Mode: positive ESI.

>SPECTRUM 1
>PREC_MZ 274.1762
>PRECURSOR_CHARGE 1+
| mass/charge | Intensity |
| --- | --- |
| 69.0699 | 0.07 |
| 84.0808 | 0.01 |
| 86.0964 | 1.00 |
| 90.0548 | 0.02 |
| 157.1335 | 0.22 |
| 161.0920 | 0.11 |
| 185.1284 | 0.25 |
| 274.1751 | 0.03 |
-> Likely formula C12H23N3O4 ([M+H]+, ion C12H24N3O4+). RT = 2.3 min.
Candidates for C12H23N3O4 [M+H]+, with the chance of each: Ile-Ala-Ala, CCC(C)C(N)C(=O)NC(C)C(=O)NC(C)C(=O)O: 13%; Leu-Ala-Ala, CC(C)CC(N)C(=O)NC(C)C(=O)NC(C)C(=O)O: 7%; Ala-Ile-Ala, CCC(C)C(NC(=O)C(C)N)C(=O)NC(C)C(=O)O: 5%; Ala-Leu-Ala, CC(C)CC(NC(=O)C(C)N)C(=O)NC(C)C(=O)O: 3%; something else: 72%
Peaks: 69.0699 = C5H9+; 86.0964 = C5H12N+; 157.1335 = C8H17N2O+; 161.0920 = C6H13N2O3+; 185.1284 = C9H17N2O2+ loss of C3H7NO2; 274.1751 = precursor

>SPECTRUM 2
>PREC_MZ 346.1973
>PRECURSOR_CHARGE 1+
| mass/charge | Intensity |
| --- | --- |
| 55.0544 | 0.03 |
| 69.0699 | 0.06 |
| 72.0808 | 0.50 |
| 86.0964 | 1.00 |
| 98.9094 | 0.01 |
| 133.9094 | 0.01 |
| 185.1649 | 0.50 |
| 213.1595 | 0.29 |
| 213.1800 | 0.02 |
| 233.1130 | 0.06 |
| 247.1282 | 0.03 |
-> Likely formula C15H27N3O6 ([M+H]+, ion C15H28N3O6+). Likely class: Polypeptides. RT = 2.4 min.
Candidates for C15H27N3O6 [M+H]+, with the chance of each: Leu-Val-Asp, CC(C)CC(N)C(=O)NC(C(=O)NC(CC(=O)O)C(=O)O)C(C)C: 30%; Ile-Val-Asp, CCC(C)C(N)C(=O)NC(C(=O)NC(CC(=O)O)C(=O)O)C(C)C: 10%; something else: 60%
Peaks: 69.0699 = C5H9+; 72.0808 = C4H10N+; 86.0964 = C5H12N+; 185.1649 = C10H21N2O+; 213.1595 = C11H21N2O2+; 233.1130 = C9H17N2O5+

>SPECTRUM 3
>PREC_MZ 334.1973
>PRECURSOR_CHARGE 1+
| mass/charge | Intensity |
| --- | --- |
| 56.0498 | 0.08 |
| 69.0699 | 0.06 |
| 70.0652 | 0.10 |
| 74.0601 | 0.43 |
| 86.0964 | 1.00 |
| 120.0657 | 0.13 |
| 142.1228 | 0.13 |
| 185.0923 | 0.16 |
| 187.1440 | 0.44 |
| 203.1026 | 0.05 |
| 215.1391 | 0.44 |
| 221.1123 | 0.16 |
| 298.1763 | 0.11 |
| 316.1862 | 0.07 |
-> [M+H]+ of C14H27N3O6; a weak lead is Thr-Thr-Ile, CCC(C)C(NC(=O)C(NC(=O)C(N)C(C)O)C(C)O)C(=O)O or something close to it. RT = 2.3 min.
Peaks: 56.0498 = C3H6N+; 69.0699 = C5H9+; 70.0652 = C4H8N+; 74.0601 = C3H8NO+; 86.0964 = C5H12N+; 120.0657 = C4H10NO3+; 142.1228 = C8H16NO+; 185.0923 = C8H13N2O3+; 187.1440 = C9H19N2O2+; 203.1026 = C8H15N2O4+; 215.1391 = C10H19N2O3+; 221.1123 = C8H17N2O5+; 298.1763 = C14H24N3O4+ loss of 2 H2O; 316.1862 = C14H26N3O5+ loss of H2O

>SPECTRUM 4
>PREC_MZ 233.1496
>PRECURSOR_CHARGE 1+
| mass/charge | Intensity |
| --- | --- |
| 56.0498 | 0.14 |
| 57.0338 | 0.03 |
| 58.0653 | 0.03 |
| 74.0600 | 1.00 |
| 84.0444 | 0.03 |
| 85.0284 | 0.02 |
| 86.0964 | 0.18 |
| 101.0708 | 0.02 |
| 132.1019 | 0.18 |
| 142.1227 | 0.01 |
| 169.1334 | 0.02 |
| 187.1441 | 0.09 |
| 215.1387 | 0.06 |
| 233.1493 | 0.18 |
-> Likely formula C10H20N2O4 ([M+H]+, ion C10H21N2O4+). Likely class: Carboxylic acids and derivatives. RT = 2.4 min.
Candidates for C10H20N2O4 [M+H]+, with the chance of each: Threonylleucine, CC(C)CC(NC(=O)C(N)C(C)O)C(=O)O: 30%; Thr-Ile, CCC(C)C(NC(=O)C(N)C(C)O)C(=O)O: 10%; something else: 60%
Peaks: 56.0498 = C3H6N+; 74.0600 = C3H8NO+; 86.0964 = C5H12N+; 132.1019 = C6H14NO2+; 187.1441 = C9H19N2O2+ loss of CH2O2; 215.1387 = C10H19N2O3+ loss of H2O; 233.1493 = precursor

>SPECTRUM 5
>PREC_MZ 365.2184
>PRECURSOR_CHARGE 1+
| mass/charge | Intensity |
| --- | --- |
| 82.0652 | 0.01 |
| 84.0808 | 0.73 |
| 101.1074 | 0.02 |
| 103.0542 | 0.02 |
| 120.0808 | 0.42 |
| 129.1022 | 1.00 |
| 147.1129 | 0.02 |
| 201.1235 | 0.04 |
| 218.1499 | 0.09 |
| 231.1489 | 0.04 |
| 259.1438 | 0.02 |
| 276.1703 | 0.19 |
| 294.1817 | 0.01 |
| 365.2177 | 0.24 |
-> [M+H]+ of C18H28N4O4; a weak lead is Lys-Ala-Phe, CC(NC(=O)C(N)CCCCN)C(=O)NC(Cc1ccccc1)C(=O)O or something close to it. RT = 2.2 min.
Candidates for C18H28N4O4 [M+H]+, with the chance of each: Lys-Ala-Phe, CC(NC(=O)C(N)CCCCN)C(=O)NC(Cc1ccccc1)C(=O)O: 63%; something else: 37%
Peaks: 84.0808 = C5H10N+; 120.0808 = C8H10N+; 129.1022 = C6H13N2O+; 218.1499 = C9H20N3O3+; 231.1489 = C14H19N2O+; 276.1703 = C15H22N3O2+ loss of C3H7NO2; 365.2177 = precursor

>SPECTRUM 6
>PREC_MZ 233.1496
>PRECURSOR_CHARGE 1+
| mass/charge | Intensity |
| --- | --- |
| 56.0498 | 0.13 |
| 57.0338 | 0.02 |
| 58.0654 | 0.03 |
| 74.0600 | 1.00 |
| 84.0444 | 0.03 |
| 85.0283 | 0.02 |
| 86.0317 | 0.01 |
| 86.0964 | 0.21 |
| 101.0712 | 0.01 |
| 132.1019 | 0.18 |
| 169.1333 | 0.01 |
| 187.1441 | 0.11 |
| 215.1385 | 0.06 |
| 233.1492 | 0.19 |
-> Likely formula C10H20N2O4 ([M+H]+, ion C10H21N2O4+). Likely class: Carboxylic acids and derivatives. RT = 2.3 min.
Candidates for C10H20N2O4 [M+H]+, with the chance of each: Threonylleucine, CC(C)CC(NC(=O)C(N)C(C)O)C(=O)O: 30%; Thr-Ile, CCC(C)C(NC(=O)C(N)C(C)O)C(=O)O: 10%; something else: 60%
Peaks: 56.0498 = C3H6N+; 74.0600 = C3H8NO+; 86.0964 = C5H12N+; 132.1019 = C6H14NO2+; 187.1441 = C9H19N2O2+ loss of CH2O2; 215.1385 = C10H19N2O3+ loss of H2O; 233.1492 = precursor

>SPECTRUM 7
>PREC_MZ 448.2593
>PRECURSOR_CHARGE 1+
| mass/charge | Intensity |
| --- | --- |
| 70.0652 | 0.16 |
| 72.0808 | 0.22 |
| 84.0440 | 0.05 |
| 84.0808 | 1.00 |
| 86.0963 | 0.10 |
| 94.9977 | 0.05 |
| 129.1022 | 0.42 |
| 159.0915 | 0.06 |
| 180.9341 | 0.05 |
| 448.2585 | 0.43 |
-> Candidate ion formulas, none certain: C27H34N3O3+ (score 0.81, explains 88%). Top candidate: [M+H]+ of C27H33N3O3. Under C27H34N3O3+: assigned ions: 159.0915 C10H11N2+, 129.1022 C6H13N2O+, 86.0963 C5H12N+, 84.0808 C5H10N+, 84.0440 C4H6NO+, 72.0808 C4H10N+, 70.0652 C4H8N+. RT = 2.3 min

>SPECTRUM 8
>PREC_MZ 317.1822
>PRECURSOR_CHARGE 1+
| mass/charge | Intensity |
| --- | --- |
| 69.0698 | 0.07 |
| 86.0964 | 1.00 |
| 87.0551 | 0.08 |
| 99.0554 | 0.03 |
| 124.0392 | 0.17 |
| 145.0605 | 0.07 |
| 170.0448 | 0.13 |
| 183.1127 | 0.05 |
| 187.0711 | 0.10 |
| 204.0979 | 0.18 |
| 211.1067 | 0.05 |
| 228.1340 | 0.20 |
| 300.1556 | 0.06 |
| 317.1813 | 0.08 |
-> [M+H]+ of C13H24N4O5; a weak lead is Leu-Asn-Ala, CC(C)CC(N)C(=O)NC(CC(N)=O)C(=O)NC(C)C(=O)O or something close to it. RT = 2.2 min.
Candidates for C13H24N4O5 [M+H]+, with the chance of each: Leu-Asn-Ala, CC(C)CC(N)C(=O)NC(CC(N)=O)C(=O)NC(C)C(=O)O: 30%; Ile-Asn-Ala, CCC(C)C(N)C(=O)NC(CC(N)=O)C(=O)NC(C)C(=O)O: 13%; something else: 57%
Peaks: 69.0698 = C5H9+; 86.0964 = C5H12N+; 87.0551 = C3H7N2O+; 124.0392 = C6H6NO2+; 145.0605 = C5H9N2O3+; 170.0448 = C7H8NO4+; 183.1127 = C9H15N2O2+; 187.0711 = C7H11N2O4+; 204.0979 = C7H14N3O4+; 228.1340 = C10H18N3O3+ loss of C3H7NO2; 300.1556 = C13H22N3O5+ loss of NH3; 317.1813 = precursor

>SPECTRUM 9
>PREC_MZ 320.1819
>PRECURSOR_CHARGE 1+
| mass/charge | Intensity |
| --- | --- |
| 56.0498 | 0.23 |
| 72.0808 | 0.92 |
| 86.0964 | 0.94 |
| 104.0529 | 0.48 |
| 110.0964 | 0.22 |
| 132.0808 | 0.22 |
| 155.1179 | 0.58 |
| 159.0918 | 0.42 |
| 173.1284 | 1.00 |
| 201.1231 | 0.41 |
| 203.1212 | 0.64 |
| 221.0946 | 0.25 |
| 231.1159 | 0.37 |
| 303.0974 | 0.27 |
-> Ion formula probably C13H26N3O6+. RT = 2.3 min.
Candidates for C13H25N3O6 [M+H]+, with the chance of each: Ser-Ile-Thr, CCC(C)C(NC(=O)C(N)CO)C(=O)NC(C(=O)O)C(C)O: 31%; Ser-Leu-Thr, CC(C)CC(NC(=O)C(N)CO)C(=O)NC(C(=O)O)C(C)O: 10%; something else: 59%
Peaks: 56.0498 = C3H6N+; 72.0808 = C4H10N+; 86.0964 = C5H12N+; 110.0964 = C7H12N+; 132.0808 = C9H10N+; 155.1179 = C8H15N2O+; 159.0918 = C10H11N2+; 173.1284 = C8H17N2O2+; 201.1231 = C9H17N2O3+

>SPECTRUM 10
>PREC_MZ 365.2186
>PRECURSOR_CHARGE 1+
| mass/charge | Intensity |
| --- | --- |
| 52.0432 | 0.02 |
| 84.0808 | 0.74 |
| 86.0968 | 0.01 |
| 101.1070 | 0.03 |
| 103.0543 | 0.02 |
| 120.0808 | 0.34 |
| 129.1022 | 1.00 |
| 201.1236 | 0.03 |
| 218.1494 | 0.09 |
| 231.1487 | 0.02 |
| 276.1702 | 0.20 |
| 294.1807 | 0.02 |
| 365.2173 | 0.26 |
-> [M+H]+ of C18H28N4O4; a weak lead is Lys-Ala-Phe, CC(NC(=O)C(N)CCCCN)C(=O)NC(Cc1ccccc1)C(=O)O or something close to it. RT = 2.4 min.
Candidates for C18H28N4O4 [M+H]+, with the chance of each: Lys-Ala-Phe, CC(NC(=O)C(N)CCCCN)C(=O)NC(Cc1ccccc1)C(=O)O: 63%; something else: 37%
Peaks: 84.0808 = C5H10N+; 120.0808 = C8H10N+; 129.1022 = C6H13N2O+; 218.1494 = C9H20N3O3+; 276.1702 = C15H22N3O2+ loss of C3H7NO2; 365.2173 = precursor

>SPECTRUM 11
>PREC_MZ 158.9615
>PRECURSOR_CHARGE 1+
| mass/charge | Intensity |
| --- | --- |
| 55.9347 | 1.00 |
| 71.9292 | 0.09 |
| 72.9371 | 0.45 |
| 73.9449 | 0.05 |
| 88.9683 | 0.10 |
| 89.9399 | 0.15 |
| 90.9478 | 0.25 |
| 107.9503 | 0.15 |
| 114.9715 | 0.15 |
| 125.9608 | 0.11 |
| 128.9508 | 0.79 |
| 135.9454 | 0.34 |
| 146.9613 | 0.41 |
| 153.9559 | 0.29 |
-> Reads as inorganic or metal-containing ion. RT = 2.4 min

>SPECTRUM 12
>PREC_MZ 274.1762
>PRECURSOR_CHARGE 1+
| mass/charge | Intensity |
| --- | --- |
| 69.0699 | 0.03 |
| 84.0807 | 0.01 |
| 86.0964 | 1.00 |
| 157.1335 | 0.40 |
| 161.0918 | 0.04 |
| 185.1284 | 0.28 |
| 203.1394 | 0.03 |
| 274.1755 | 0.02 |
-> Likely formula C12H23N3O4 ([M+H]+, ion C12H24N3O4+). RT = 2.4 min.
Candidates for C12H23N3O4 [M+H]+, with the chance of each: Ile-Ala-Ala, CCC(C)C(N)C(=O)NC(C)C(=O)NC(C)C(=O)O: 13%; Leu-Ala-Ala, CC(C)CC(N)C(=O)NC(C)C(=O)NC(C)C(=O)O: 7%; Ala-Ile-Ala, CCC(C)C(NC(=O)C(C)N)C(=O)NC(C)C(=O)O: 5%; Ala-Leu-Ala, CC(C)CC(NC(=O)C(C)N)C(=O)NC(C)C(=O)O: 3%; something else: 72%
Peaks: 86.0964 = C5H12N+; 157.1335 = C8H17N2O+; 161.0918 = C6H13N2O3+; 185.1284 = C9H17N2O2+ loss of C3H7NO2; 274.1755 = precursor

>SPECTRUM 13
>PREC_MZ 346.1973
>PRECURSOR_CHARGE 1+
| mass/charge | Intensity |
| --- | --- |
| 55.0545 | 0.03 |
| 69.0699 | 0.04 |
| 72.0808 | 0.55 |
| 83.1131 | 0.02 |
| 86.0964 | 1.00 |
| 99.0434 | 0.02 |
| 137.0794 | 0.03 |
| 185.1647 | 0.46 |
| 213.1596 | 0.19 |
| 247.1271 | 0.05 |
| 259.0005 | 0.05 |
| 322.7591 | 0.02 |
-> Likely formula C15H27N3O6 ([M+H]+, ion C15H28N3O6+). Likely class: Polypeptides. This scan alone may not settle the call. RT = 2.4 min.
Candidates for C15H27N3O6 [M+H]+, with the chance of each: Leu-Val-Asp, CC(C)CC(N)C(=O)NC(C(=O)NC(CC(=O)O)C(=O)O)C(C)C: 30%; Ile-Val-Asp, CCC(C)C(N)C(=O)NC(C(=O)NC(CC(=O)O)C(=O)O)C(C)C: 9%; something else: 61%
Peaks: 72.0808 = C4H10N+; 86.0964 = C5H12N+; 185.1647 = C10H21N2O+; 213.1596 = C11H21N2O2+

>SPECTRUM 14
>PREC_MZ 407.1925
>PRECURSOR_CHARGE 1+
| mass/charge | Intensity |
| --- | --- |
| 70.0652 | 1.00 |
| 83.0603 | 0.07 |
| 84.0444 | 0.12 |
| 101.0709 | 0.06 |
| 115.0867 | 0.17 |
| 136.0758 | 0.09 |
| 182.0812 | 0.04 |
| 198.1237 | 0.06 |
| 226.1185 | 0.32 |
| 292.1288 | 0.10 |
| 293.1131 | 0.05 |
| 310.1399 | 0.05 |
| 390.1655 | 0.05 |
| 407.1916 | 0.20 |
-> [M+H]+ of C19H26N4O6; probably Pro-Gln-Tyr, NC(=O)CCC(NC(=O)C1CCCN1)C(=O)NC(Cc1ccc(O)cc1)C(=O)O or a near isomer. Likely class: Polypeptides. RT = 2.4 min.
Candidates for C19H26N4O6 [M+H]+, with the chance of each: Pro-Gln-Tyr, NC(=O)CCC(NC(=O)C1CCCN1)C(=O)NC(Cc1ccc(O)cc1)C(=O)O: 75%; something else: 25%
Peaks: 70.0652 = C4H8N+; 83.0603 = C4H7N2+; 84.0444 = C4H6NO+; 101.0709 = C4H9N2O+; 115.0867 = C5H11N2O+; 136.0758 = C8H10NO+; 182.0812 = C9H12NO3+; 198.1237 = C9H16N3O2+; 226.1185 = C10H16N3O3+; 292.1288 = C14H18N3O4+; 293.1131 = C14H17N2O5+; 310.1399 = C14H20N3O5+ loss of C5H7NO; 390.1655 = C19H24N3O6+ loss of NH3; 407.1916 = precursor

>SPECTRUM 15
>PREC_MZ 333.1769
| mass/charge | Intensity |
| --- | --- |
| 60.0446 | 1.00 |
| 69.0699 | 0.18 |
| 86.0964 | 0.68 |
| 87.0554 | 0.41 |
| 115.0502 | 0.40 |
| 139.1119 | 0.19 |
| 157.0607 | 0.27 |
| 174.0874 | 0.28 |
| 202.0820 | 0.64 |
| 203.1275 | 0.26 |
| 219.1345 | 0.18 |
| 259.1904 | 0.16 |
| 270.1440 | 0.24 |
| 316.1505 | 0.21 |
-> [M+H]+ of C13H24N4O6; a weak lead is Ser-Asn-Ile, CCC(C)C(NC(=O)C(CC(N)=O)NC(=O)C(N)CO)C(=O)O or something close to it. Likely class: Carboxylic acids and derivatives. RT = 2.2 min.
Candidates for C13H24N4O6 [M+H]+, with the chance of each: Ser-Asn-Ile, CCC(C)C(NC(=O)C(CC(N)=O)NC(=O)C(N)CO)C(=O)O: 18%; Ser-Asn-Leu, CC(C)CC(NC(=O)C(CC(N)=O)NC(=O)C(N)CO)C(=O)O: 4%; something else: 78%
Peaks: 60.0446 = C2H6NO+; 69.0699 = C5H9+; 86.0964 = C5H12N+; 87.0554 = C3H7N2O+; 115.0502 = C4H7N2O2+; 139.1119 = C9H15O+; 157.0607 = C6H9N2O3+; 174.0874 = C6H12N3O3+; 202.0820 = C7H12N3O4+; 203.1275 = C10H19O4+; 219.1345 = C9H19N2O4+; 270.1440 = C12H20N3O4+ loss of CH5NO2; 316.1505 = C13H22N3O6+ loss of NH3

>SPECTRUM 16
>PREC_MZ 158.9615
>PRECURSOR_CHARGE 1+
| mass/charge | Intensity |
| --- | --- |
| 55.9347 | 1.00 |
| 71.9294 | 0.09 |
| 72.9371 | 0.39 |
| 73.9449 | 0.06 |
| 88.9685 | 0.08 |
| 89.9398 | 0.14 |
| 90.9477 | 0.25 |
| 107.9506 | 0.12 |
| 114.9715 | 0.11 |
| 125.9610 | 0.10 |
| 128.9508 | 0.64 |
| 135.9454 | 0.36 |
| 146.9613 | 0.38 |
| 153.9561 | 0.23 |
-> Reads as inorganic or metal-containing ion. RT = 2.4 min

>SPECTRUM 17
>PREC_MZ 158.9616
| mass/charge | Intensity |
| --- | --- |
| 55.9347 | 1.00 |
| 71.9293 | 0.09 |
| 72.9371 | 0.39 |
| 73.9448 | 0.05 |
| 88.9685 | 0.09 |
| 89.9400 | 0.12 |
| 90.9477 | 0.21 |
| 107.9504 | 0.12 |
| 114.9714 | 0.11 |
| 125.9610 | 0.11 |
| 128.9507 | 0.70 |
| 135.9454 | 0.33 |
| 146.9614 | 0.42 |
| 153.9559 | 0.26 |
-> Reads as inorganic or metal-containing ion. RT = 2.3 min

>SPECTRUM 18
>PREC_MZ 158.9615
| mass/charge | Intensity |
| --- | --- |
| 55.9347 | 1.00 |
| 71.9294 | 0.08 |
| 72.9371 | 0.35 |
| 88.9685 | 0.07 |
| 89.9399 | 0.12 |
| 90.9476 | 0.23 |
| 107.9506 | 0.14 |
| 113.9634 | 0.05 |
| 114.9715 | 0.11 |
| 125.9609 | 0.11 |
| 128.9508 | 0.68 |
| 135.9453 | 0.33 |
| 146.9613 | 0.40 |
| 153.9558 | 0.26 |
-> Reads as inorganic or metal-containing ion. RT = 2.2 min

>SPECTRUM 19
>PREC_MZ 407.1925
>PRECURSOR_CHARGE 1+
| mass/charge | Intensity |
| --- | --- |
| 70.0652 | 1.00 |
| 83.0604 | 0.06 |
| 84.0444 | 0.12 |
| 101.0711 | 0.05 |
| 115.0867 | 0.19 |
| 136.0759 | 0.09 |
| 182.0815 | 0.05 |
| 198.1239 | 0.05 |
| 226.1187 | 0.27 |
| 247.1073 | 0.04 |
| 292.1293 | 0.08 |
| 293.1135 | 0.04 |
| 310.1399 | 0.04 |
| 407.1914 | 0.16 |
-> [M+H]+ of C19H26N4O6; probably Pro-Gln-Tyr, NC(=O)CCC(NC(=O)C1CCCN1)C(=O)NC(Cc1ccc(O)cc1)C(=O)O or a near isomer. RT = 2.3 min.
Candidates for C19H26N4O6 [M+H]+, with the chance of each: Pro-Gln-Tyr, NC(=O)CCC(NC(=O)C1CCCN1)C(=O)NC(Cc1ccc(O)cc1)C(=O)O: 75%; something else: 25%
Peaks: 70.0652 = C4H8N+; 83.0604 = C4H7N2+; 84.0444 = C4H6NO+; 101.0711 = C4H9N2O+; 115.0867 = C5H11N2O+; 136.0759 = C8H10NO+; 182.0815 = C9H12NO3+; 198.1239 = C9H16N3O2+; 226.1187 = C10H16N3O3+; 247.1073 = C13H15N2O3+; 292.1293 = C14H18N3O4+; 293.1135 = C14H17N2O5+; 407.1914 = precursor

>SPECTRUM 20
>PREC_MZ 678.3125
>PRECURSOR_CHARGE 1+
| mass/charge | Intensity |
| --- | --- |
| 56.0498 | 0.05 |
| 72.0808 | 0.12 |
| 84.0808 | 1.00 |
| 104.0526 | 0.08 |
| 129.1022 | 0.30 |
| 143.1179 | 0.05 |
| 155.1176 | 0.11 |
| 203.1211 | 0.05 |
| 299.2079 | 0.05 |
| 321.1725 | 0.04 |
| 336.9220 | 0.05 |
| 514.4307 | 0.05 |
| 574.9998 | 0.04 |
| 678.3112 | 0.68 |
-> Small ions: 155.1176 C8H15N2O+, 129.1022 C6H13N2O+, 84.0808 C5H10N+, 72.0808 C4H10N+. Possible markers: 84.0808 (lysine or pipecolate immonium). RT = 2.4 min

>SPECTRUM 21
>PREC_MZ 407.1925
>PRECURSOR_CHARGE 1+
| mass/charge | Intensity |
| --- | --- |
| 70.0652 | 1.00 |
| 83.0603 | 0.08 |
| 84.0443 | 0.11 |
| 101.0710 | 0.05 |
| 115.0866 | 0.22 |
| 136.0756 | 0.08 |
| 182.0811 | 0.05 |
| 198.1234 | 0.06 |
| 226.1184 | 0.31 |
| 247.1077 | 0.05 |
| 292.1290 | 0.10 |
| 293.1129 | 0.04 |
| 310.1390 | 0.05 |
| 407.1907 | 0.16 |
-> [M+H]+ of C19H26N4O6; probably Pro-Gln-Tyr, NC(=O)CCC(NC(=O)C1CCCN1)C(=O)NC(Cc1ccc(O)cc1)C(=O)O or a near isomer. RT = 2.3 min.
Candidates for C19H26N4O6 [M+H]+, with the chance of each: Pro-Gln-Tyr, NC(=O)CCC(NC(=O)C1CCCN1)C(=O)NC(Cc1ccc(O)cc1)C(=O)O: 75%; something else: 25%
Peaks: 70.0652 = C4H8N+; 83.0603 = C4H7N2+; 84.0443 = C4H6NO+; 101.0710 = C4H9N2O+; 115.0866 = C5H11N2O+; 136.0756 = C8H10NO+; 182.0811 = C9H12NO3+; 198.1234 = C9H16N3O2+; 226.1184 = C10H16N3O3+; 247.1077 = C13H15N2O3+; 292.1290 = C14H18N3O4+; 310.1390 = C14H20N3O5+ loss of C5H7NO; 407.1907 = precursor

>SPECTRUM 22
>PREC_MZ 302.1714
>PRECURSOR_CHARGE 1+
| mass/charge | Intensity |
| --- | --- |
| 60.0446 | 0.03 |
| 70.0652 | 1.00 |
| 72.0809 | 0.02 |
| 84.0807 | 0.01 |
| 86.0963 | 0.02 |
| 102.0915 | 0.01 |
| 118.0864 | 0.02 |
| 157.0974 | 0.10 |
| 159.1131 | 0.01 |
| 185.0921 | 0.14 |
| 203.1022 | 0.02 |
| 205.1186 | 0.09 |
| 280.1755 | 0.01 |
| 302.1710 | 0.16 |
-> [M+H]+ of C13H23N3O5; probably Ser-Pro-Val, CC(C)C(NC(=O)C1CCCN1C(=O)C(N)CO)C(=O)O or a near isomer. Likely class: Carboxylic acids and derivatives. RT = 2.4 min.
Candidates for C13H23N3O5 [M+H]+, with the chance of each: Ser-Pro-Val, CC(C)C(NC(=O)C1CCCN1C(=O)C(N)CO)C(=O)O: 71%; something else: 29%
Peaks: 70.0652 = C4H8N+; 157.0974 = C7H13N2O2+; 185.0921 = C8H13N2O3+; 205.1186 = C8H17N2O4+ loss of C5H7NO; 302.1710 = precursor

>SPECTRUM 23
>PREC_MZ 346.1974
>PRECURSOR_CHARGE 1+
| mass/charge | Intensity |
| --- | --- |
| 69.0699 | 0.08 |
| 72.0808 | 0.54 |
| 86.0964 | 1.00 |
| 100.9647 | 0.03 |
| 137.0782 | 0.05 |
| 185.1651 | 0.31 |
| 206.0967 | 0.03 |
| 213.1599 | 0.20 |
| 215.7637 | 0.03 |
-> [M+H]+ of C15H27N3O6; a weak lead is Leu-Asp-Val, CC(C)CC(N)C(=O)NC(CC(=O)O)C(=O)NC(C(=O)O)C(C)C or something close to it. Likely class: Polypeptides. RT = 2.2 min.
Peaks: 69.0699 = C5H9+; 72.0808 = C4H10N+; 86.0964 = C5H12N+; 185.1651 = C10H21N2O+; 213.1599 = C11H21N2O2+

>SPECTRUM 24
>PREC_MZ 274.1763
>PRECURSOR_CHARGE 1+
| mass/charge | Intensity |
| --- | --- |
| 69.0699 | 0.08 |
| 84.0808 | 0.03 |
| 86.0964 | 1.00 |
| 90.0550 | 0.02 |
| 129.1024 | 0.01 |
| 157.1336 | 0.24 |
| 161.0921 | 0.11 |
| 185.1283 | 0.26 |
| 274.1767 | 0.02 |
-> Likely formula C12H23N3O4 ([M+H]+, ion C12H24N3O4+). RT = 2.4 min.
Candidates for C12H23N3O4 [M+H]+, with the chance of each: Ile-Ala-Ala, CCC(C)C(N)C(=O)NC(C)C(=O)NC(C)C(=O)O: 13%; Leu-Ala-Ala, CC(C)CC(N)C(=O)NC(C)C(=O)NC(C)C(=O)O: 7%; Ala-Ile-Ala, CCC(C)C(NC(=O)C(C)N)C(=O)NC(C)C(=O)O: 5%; Ala-Leu-Ala, CC(C)CC(NC(=O)C(C)N)C(=O)NC(C)C(=O)O: 3%; something else: 72%
Peaks: 69.0699 = C5H9+; 86.0964 = C5H12N+; 157.1336 = C8H17N2O+; 161.0921 = C6H13N2O3+; 185.1283 = C9H17N2O2+ loss of C3H7NO2; 274.1767 = precursor

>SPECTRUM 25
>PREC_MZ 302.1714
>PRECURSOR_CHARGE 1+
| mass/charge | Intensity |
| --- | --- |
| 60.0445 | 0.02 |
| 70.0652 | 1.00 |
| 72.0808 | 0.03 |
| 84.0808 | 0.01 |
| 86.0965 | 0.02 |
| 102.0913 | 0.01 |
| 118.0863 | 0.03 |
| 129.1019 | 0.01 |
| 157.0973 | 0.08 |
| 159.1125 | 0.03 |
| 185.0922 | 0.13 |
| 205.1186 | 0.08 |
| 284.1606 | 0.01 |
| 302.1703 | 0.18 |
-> [M+H]+ of C13H23N3O5; probably Ser-Pro-Val, CC(C)C(NC(=O)C1CCCN1C(=O)C(N)CO)C(=O)O or a near isomer. RT = 2.4 min.
Candidates for C13H23N3O5 [M+H]+, with the chance of each: Ser-Pro-Val, CC(C)C(NC(=O)C1CCCN1C(=O)C(N)CO)C(=O)O: 71%; something else: 29%
Peaks: 70.0652 = C4H8N+; 157.0973 = C7H13N2O2+; 185.0922 = C8H13N2O3+; 205.1186 = C8H17N2O4+ loss of C5H7NO; 302.1703 = precursor

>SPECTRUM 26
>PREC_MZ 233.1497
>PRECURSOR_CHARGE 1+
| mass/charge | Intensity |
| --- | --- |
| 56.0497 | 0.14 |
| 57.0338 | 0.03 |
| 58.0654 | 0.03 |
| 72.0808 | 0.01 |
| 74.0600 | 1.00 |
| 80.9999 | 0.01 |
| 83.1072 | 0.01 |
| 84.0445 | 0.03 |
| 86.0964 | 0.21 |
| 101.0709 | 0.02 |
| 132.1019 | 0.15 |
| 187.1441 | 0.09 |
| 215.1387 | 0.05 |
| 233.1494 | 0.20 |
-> Likely formula C10H20N2O4 ([M+H]+, ion C10H21N2O4+). Likely class: Carboxylic acids and derivatives. RT = 2.2 min.
Candidates for C10H20N2O4 [M+H]+, with the chance of each: Threonylleucine, CC(C)CC(NC(=O)C(N)C(C)O)C(=O)O: 30%; Thr-Ile, CCC(C)C(NC(=O)C(N)C(C)O)C(=O)O: 10%; something else: 60%
Peaks: 56.0497 = C3H6N+; 74.0600 = C3H8NO+; 86.0964 = C5H12N+; 132.1019 = C6H14NO2+; 187.1441 = C9H19N2O2+ loss of CH2O2; 215.1387 = C10H19N2O3+ loss of H2O; 233.1494 = precursor

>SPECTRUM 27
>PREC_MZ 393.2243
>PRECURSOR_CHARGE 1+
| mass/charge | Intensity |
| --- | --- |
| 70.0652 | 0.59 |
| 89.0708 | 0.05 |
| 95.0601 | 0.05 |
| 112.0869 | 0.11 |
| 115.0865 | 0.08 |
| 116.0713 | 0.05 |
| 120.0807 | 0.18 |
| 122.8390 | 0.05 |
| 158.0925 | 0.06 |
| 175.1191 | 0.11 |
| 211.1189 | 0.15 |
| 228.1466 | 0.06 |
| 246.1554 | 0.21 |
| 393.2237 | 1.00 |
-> [M+H]+ of C18H28N6O4; a weak lead is Ala-Arg-Phe, CC(N)C(=O)NC(CCCN=C(N)N)C(=O)NC(Cc1ccccc1)C(=O)O or something close to it. Likely class: Polypeptides. RT = 2.2 min.
Candidates for C18H28N6O4 [M+H]+, with the chance of each: Ala-Arg-Phe, CC(N)C(=O)NC(CCCN=C(N)N)C(=O)NC(Cc1ccccc1)C(=O)O: 66%; something else: 34%
Peaks: 70.0652 = C4H8N+; 89.0708 = C3H9N2O+; 95.0601 = C5H7N2+; 112.0869 = C5H10N3+; 115.0865 = C5H11N2O+; 116.0713 = C5H10NO2+; 120.0807 = C8H10N+; 158.0925 = C6H12N3O2+; 175.1191 = C6H15N4O2+; 211.1189 = C9H15N4O2+; 246.1554 = C9H20N5O3+; 393.2237 = precursor

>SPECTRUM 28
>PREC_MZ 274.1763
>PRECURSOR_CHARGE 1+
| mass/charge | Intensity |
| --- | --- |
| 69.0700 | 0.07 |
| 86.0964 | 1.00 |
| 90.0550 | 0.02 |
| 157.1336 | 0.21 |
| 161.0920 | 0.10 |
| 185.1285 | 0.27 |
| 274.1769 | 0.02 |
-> Likely formula C12H23N3O4 ([M+H]+, ion C12H24N3O4+). Likely class: Polypeptides. RT = 2.3 min.
Candidates for C12H23N3O4 [M+H]+, with the chance of each: Ile-Ala-Ala, CCC(C)C(N)C(=O)NC(C)C(=O)NC(C)C(=O)O: 13%; Leu-Ala-Ala, CC(C)CC(N)C(=O)NC(C)C(=O)NC(C)C(=O)O: 7%; Ala-Ile-Ala, CCC(C)C(NC(=O)C(C)N)C(=O)NC(C)C(=O)O: 5%; Ala-Leu-Ala, CC(C)CC(NC(=O)C(C)N)C(=O)NC(C)C(=O)O: 3%; something else: 72%
Peaks: 69.0700 = C5H9+; 86.0964 = C5H12N+; 157.1336 = C8H17N2O+; 161.0920 = C6H13N2O3+; 185.1285 = C9H17N2O2+ loss of C3H7NO2; 274.1769 = precursor

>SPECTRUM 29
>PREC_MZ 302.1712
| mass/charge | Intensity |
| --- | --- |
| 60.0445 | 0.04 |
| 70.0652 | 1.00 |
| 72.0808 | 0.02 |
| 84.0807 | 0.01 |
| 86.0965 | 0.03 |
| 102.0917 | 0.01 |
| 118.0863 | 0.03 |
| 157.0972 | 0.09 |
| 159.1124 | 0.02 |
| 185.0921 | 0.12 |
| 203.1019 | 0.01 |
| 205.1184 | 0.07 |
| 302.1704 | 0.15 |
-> [M+H]+ of C13H23N3O5; probably Ser-Pro-Val, CC(C)C(NC(=O)C1CCCN1C(=O)C(N)CO)C(=O)O or a near isomer. RT = 2.2 min.
Candidates for C13H23N3O5 [M+H]+, with the chance of each: Ser-Pro-Val, CC(C)C(NC(=O)C1CCCN1C(=O)C(N)CO)C(=O)O: 71%; something else: 29%
Peaks: 60.0445 = C2H6NO+; 70.0652 = C4H8N+; 157.0972 = C7H13N2O2+; 185.0921 = C8H13N2O3+; 205.1184 = C8H17N2O4+ loss of C5H7NO; 302.1704 = precursor

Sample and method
Organism or sample type: Homo sapiens
MS platform: Q Exactive
Treatment: after Trikafta
Clinical group: cystic fibrosis
Data set: Metabolome Dynamics after Trikafta Administration in Cystic Fibrosis
